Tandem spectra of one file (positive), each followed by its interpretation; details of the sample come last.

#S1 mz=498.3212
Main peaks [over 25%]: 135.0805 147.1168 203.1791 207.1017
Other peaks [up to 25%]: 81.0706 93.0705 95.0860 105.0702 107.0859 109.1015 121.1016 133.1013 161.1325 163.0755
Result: Tentative composition C30H44NO5+. Elutes at 660 s.

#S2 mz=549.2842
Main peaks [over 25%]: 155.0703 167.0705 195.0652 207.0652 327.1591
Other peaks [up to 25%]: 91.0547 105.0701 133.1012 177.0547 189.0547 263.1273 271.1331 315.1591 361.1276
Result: Small ions: 155.0703 C8H11O3+, 133.1012 C10H13+, 105.0701 C8H9+, 91.0547 C7H7+. Tentative formulas, best first: C33H41O7+, score 0.77; C27H42N4O6P+, score 0.11. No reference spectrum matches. Elutes at 677 s.

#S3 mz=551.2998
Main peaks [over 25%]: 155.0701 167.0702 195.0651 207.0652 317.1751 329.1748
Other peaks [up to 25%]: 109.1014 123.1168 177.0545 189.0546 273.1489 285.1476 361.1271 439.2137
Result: Tentative composition C33H43O7+. Elutes at 678 s.

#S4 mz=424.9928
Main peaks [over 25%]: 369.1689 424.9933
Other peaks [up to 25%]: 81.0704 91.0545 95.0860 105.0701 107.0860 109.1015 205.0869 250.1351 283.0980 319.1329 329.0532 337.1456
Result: Small ions: 109.1015 C8H13+, 105.0701 C8H9+, 95.0860 C7H11+, 91.0545 C7H7+, 81.0704 C6H9+. No formula scored well. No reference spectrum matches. Elutes at 665 s.

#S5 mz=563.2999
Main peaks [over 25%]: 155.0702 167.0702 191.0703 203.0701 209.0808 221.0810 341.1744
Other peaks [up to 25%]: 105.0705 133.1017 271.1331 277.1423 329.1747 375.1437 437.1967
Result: C34H43O7+; most likely C34H42O7 as [M+H]+. No structure assigned. Elutes at 682 s.

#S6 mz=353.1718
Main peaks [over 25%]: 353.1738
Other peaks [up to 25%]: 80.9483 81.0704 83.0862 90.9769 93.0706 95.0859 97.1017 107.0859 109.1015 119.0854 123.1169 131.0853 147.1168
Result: Tentative composition C20H26NaO4+. Elutes at 643 s.

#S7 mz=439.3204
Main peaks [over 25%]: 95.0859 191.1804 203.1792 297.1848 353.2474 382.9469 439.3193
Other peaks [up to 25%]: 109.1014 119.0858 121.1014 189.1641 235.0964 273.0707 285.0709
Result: Ion formula C29H43O3+; adduct and structure open. This scan alone may not settle the call. Elutes at 666 s.

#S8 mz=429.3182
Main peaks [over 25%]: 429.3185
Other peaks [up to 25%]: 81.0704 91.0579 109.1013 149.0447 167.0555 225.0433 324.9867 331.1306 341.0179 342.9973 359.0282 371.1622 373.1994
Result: Ion formula C22H46NaO6+; adduct and structure open. Another ion of the same compound would help confirm this. Elutes at 645 s.

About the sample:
Source given for the study: environmental samples
Acquired on: Q Exactive
Preparation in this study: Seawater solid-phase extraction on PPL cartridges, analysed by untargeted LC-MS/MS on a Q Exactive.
Material: coastal sea water DOM
Extract: PPL solid-phase extraction
Project: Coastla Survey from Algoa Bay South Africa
